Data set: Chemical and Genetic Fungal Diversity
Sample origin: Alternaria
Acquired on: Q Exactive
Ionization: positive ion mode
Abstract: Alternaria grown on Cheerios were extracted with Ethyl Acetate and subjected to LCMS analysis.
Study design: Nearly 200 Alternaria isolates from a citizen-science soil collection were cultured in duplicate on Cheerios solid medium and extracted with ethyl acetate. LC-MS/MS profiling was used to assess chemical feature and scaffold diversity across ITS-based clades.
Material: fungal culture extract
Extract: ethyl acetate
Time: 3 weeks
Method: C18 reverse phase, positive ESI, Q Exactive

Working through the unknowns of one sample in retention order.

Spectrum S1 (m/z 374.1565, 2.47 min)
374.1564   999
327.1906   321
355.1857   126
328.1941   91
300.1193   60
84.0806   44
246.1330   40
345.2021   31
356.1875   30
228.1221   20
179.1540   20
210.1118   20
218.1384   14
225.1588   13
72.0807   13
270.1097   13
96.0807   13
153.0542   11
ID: Best ion formula, uncertain: C18H25NNaO6+. A better scan would help confirm this.

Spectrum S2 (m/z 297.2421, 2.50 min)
237.1067   999
279.2310   679 <C18H31O2+ loss of H2O>
205.0804   660
81.0697   595 <C6H9+>
95.0853   534 <C7H11+>
173.0544   507
71.0855   463 <C5H11+>
99.0803   404 <C6H11O+>
232.9279   315
67.0542   308 <C5H7+>
109.1010   272 <C8H13+>
121.1009   255
97.1010   253 <C7H13+>
256.2630   241
69.0697   229 <C5H9+>
250.9383   222
93.0696   206 <C7H9+>
235.0907   202
ID: The ion is C18H33O3+. Estimated probability 1.00.

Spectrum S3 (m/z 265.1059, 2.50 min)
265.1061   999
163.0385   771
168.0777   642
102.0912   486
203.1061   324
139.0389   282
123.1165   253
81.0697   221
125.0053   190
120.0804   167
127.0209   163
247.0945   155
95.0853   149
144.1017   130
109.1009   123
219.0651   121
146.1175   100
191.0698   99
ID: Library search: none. No confident formula. Neutral losses: H2O to 247.0945, C2H6O to 219.0651. Fragments with one fitting formula: 146.1175 C7H16NO2+, 144.1017 C7H14NO2+, 139.0389 C7H7O3+, 123.1165 C9H15+, 120.0804 C8H10N+, 109.1009 C8H13+, 102.0912 C5H12NO+, 95.0853 C7H11+, 81.0697 C6H9+. Commonly read as 120.0804 (phenylalanine immonium), though other structures fit.

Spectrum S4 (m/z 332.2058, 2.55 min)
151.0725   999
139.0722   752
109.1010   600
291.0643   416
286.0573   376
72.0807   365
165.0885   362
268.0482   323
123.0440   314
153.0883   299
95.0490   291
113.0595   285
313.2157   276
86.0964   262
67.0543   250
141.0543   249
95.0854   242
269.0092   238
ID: Best ion formula, uncertain: C16H30NO6+. A better scan would help confirm this. Much of the strong signal is not assigned to this ion.

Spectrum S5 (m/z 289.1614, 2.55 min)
163.0723   999
195.0986   381 <C7H11N6O+ loss of C3H10O3>
225.1090   329 <C8H13N6O2+ loss of C2H8O2>
151.0725   222
165.0880   171
139.0724   149
239.1248   149 <C9H15N6O2+ loss of CH6O2>
181.0830   123
177.0881   101 <C7H9N6+>
271.0602   83
257.1355   72 <C9H17N6O3+ loss of CH4O>
207.0984   61 <C8H11N6O+ loss of C2H10O3>
113.0596   59 <C6H9O2+>
90.9767   42
243.0637   41
227.1248   38
114.0629   30
164.0768   29
ID: Best ion formula, uncertain: C10H21N6O4+. Likely class: Organooxygen compounds. Estimated probability 0.81.

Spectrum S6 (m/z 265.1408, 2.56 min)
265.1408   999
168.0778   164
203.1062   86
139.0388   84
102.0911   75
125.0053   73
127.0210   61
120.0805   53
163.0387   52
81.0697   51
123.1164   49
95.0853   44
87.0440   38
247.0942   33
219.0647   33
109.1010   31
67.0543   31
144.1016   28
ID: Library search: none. No confident formula. Fragments with one fitting formula: 144.1016 C7H14NO2+, 123.1164 C9H15+, 120.0805 C8H10N+, 109.1010 C8H13+, 102.0911 C5H12NO+, 95.0853 C7H11+, 87.0440 C4H7O2+, 81.0697 C6H9+, 67.0543 C5H7+. Commonly read as 120.0805 (phenylalanine immonium), though other structures fit.

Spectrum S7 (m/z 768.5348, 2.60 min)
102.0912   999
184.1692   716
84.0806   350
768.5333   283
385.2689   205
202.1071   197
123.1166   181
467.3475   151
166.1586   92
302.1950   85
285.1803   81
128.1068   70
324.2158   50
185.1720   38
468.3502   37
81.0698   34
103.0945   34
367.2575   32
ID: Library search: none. No confident formula. Fragments with one fitting formula: 166.1586 C11H20N+, 128.1068 C7H14NO+, 123.1166 C9H15+, 102.0912 C5H12NO+, 84.0806 C5H10N+. Commonly read as 84.0806 (lysine or pipecolate immonium), though other structures fit.

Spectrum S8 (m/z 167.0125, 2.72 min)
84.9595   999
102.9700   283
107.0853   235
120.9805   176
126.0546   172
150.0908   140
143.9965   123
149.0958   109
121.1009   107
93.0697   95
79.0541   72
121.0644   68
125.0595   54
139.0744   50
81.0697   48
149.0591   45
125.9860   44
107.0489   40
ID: Reads as calcium adduct ion (CaC5H7N2O2+). A better scan would help confirm this. Estimated probability 0.87.

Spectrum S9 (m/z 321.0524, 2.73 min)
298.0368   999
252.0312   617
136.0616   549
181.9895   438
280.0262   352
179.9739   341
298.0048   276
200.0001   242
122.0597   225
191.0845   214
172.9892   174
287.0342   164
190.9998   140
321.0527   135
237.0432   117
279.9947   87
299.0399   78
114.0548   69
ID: Reads as iron adduct ion (FeC13H17N2O4+). Estimated probability 0.72.

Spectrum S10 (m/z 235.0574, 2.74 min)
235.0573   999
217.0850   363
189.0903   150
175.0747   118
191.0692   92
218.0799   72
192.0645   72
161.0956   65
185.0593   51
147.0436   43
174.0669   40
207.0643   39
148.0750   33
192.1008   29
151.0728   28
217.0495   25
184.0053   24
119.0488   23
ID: The ion is C10H12NaO5+. This ion alone may not settle the call.

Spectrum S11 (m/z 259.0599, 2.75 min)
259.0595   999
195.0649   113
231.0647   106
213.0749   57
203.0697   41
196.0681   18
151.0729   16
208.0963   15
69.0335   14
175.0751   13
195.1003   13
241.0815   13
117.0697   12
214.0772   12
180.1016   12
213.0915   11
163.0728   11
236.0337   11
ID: The ion is C14H11O5+. A better scan would help confirm this.

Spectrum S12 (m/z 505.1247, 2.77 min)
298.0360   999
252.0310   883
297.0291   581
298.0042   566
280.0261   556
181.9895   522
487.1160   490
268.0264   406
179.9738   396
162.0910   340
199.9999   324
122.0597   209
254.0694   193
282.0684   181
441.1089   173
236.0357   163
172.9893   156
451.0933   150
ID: Reads as iron adduct ion (FeC16H35NO11S+). Estimated probability 0.80.

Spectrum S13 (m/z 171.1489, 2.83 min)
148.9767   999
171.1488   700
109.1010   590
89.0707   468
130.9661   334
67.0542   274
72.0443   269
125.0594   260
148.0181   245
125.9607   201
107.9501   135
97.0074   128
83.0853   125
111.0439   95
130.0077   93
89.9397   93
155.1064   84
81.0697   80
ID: The ion is C9H19N2O+. A better scan would help confirm this.

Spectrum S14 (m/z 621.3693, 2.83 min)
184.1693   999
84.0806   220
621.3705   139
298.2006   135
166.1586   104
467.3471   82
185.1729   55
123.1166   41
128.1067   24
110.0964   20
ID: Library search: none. Ranked ion formulas (unconfirmed): C28H53N4O11+ (90% of fragment height). Fragments with one fitting formula: 166.1586 C11H20N+, 84.0806 C5H10N+. Commonly read as 84.0806 (lysine or pipecolate immonium), though other structures fit.

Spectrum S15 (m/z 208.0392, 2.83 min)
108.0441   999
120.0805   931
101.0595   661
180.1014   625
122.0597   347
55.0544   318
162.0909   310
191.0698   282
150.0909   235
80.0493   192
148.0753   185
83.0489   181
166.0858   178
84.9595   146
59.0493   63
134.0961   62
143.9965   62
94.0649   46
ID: Reads as calcium adduct ion (CaC7H10N3O2+). A better scan would help confirm this. Estimated probability 0.79.

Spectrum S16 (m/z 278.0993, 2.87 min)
278.0993   999 <C12H17NNaO5+ (precursor)>
232.0937   489 <C11H15NNaO3+ loss of CH2O2>
231.0647   411
259.0594   390
86.0962   304 <C5H12N+>
203.0697   167 <C12H11O3+ loss of H6NNaO2>
81.0698   166 <C6H9+>
95.0853   142 <C7H11+>
233.0795   138
120.0806   136 <C8H10N+>
261.0749   122
260.0609   117
166.0859   109 <C9H12NO2+>
123.1164   104 <C9H15+>
205.0857   90 <C12H13O3+ loss of H4NNaO2>
217.0848   90
146.0598   87 <C9H8NO+>
67.0543   84 <C5H7+>
ID: Best ion formula, uncertain: C12H17NNaO5+. This ion alone may not settle the call. Estimated probability 0.90.

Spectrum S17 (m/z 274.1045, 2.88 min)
274.1050   999 <C13H17NNaO4+ (precursor)>
154.0495   147 <C7H8NO3+>
147.1165   128 <C11H15+>
112.0390   112 <C5H6NO2+>
257.0797   98
93.0697   98 <C7H9+>
175.1114   97 <C12H15O+ loss of CH2NNaO3>
151.0724   88 <C7H12NaO2+>
105.0697   75 <C8H9+>
131.0852   49 <C10H11+>
258.0522   46
157.1009   44 <C12H13+>
119.0853   44 <C9H11+>
81.0697   38 <C6H9+>
241.0270   38
139.0726   37 <C6H12NaO2+>
227.1100   36
121.0644   35 <C8H9O+>
ID: Best ion formula, uncertain: C13H17NNaO4+. Estimated probability 0.63.

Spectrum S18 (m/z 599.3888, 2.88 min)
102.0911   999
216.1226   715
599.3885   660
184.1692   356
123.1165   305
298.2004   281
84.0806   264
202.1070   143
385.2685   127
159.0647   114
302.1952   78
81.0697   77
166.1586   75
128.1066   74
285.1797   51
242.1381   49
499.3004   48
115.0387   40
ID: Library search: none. Ranked ion formulas (unconfirmed): C31H55N2O9+ (98% of fragment height). If C31H55N2O9+: fragments: 499.3004 C25H43N2O8+, 385.2685 C20H37N2O5+, 302.1952 C15H28NO5+, 298.2004 C16H28NO4+, 285.1797 C14H25N2O4+, 242.1381 C12H20NO4+, 216.1226 C10H18NO4+, 202.1070 C9H16NO4+, 184.1692 C11H22NO+, 166.1586 C11H20N+, 159.0647 C7H11O4+, 128.1066 C7H14NO+, 123.1165 C9H15+, 102.0911 C5H12NO+, 84.0806 C5H10N+, 81.0697 C6H9+.

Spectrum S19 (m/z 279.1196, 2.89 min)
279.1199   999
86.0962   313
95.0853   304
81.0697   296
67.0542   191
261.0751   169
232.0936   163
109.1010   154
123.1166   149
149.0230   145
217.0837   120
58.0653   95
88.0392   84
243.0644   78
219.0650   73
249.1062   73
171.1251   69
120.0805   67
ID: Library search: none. No confident formula. Fragments with one fitting formula: 123.1166 C9H15+, 120.0805 C8H10N+, 109.1010 C8H13+, 95.0853 C7H11+, 88.0392 C3H6NO2+, 86.0962 C5H12N+, 81.0697 C6H9+, 67.0542 C5H7+, 58.0653 C3H8N+. Commonly read as 120.0805 (phenylalanine immonium), 86.0962 (leucine or isoleucine immonium), though other structures fit.

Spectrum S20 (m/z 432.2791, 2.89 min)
89.0595   999 <C4H9O2+>
133.0857   603 <C6H13O3+>
177.1119   185 <C8H17O4+>
415.2529   182 <C18H39O10+ loss of NH3>
87.0440   58 <C4H7O2+>
232.0571   45
271.2048   39
413.2923   27
416.2555   27
221.1384   25
107.0700   24
134.0887   22
ID: [M+NH4]+ of C18H38O10, probably Nonaethylene glycol, OCCOCCOCCOCCOCCOCCOCCOCCOCCO. Likely class: Organooxygen compounds. Estimated probability 0.88.
Chance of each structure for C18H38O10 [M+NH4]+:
Nonaethylene glycol, OCCOCCOCCOCCOCCOCCOCCOCCOCCO: 88%
not listed: 12%

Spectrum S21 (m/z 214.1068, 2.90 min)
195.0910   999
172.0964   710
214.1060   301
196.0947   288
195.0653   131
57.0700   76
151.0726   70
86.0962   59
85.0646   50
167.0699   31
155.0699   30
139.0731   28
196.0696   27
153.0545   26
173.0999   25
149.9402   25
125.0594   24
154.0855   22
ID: Best ion formula, uncertain: C10H16NO4+.

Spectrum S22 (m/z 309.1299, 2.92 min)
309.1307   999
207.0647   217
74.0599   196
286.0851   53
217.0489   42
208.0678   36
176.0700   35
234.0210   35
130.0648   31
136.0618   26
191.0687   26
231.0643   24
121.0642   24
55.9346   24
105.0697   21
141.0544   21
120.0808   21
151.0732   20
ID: Best ion formula, uncertain: C14H22NaO6+. This ion alone may not settle the call.

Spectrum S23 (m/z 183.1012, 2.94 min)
183.1021   999 <C10H15O3+ (precursor)>
113.9634   490
131.9740   289
123.0438   199 <C7H7O2+ loss of C3H8O>
159.9688   197
139.0750   180 <C8H11O2+ loss of C2H4O>
165.0906   159 <C10H13O2+ loss of H2O>
125.0594   155 <C7H9O2+ loss of C3H6O>
141.9583   121
137.0958   106 <C9H13O+ loss of CH2O2>
167.0698   104 <C9H11O3+ loss of CH4>
111.0438   84 <C6H7O2+ loss of C4H8O>
151.0723   84
72.9370   83
123.0801   78 <C8H11O+ loss of C2H4O2>
95.0489   72 <C6H7O+ loss of C4H8O2>
119.0853   67 <C9H11+ loss of CH2O2 + H2O>
95.0853   67 <C7H11+ loss of C3H4O3>
ID: Likely formula C10H14O3 ([M+H]+, ion C10H15O3+). Estimated probability 0.78.

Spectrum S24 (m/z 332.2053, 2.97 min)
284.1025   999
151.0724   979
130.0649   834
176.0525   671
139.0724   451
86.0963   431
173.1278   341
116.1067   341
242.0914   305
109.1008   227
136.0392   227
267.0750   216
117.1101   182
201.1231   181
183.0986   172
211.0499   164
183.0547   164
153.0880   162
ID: Best ion formula, uncertain: C16H30NO6+. A better scan would help confirm this. Much of the strong signal is not assigned to this ion.

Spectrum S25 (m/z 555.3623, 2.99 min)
555.3620   999 <C29H51N2O8+ (precursor)>
298.2003   744 <C16H28NO4+>
84.0806   678 <C5H10N+>
216.1225   612 <C10H18NO4+>
58.0653   524 <C3H8N+>
123.1165   341 <C9H15+>
140.1431   320 <C9H18N+>
166.1586   292 <C11H20N+>
423.3205   239 <C24H43N2O4+>
159.0648   113 <C7H11O4+>
341.2424   97 <C18H33N2O4+>
299.2042   71
110.0962   63 <C7H12N+>
202.1069   62 <C9H16NO4+>
81.0697   57 <C6H9+>
242.1377   49 <C12H20NO4+>
115.0386   48 <C5H7O3+>
424.3235   46
ID: Likely formula C29H50N2O8 ([M+H]+, ion C29H51N2O8+). Estimated probability 0.90.
